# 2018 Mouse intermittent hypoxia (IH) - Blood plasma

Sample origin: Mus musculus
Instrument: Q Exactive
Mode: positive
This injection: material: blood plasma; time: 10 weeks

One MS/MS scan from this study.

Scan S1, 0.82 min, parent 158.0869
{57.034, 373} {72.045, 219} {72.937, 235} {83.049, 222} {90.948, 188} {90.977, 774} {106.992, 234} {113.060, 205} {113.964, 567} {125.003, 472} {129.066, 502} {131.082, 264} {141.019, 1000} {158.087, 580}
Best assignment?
No confident formula. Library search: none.
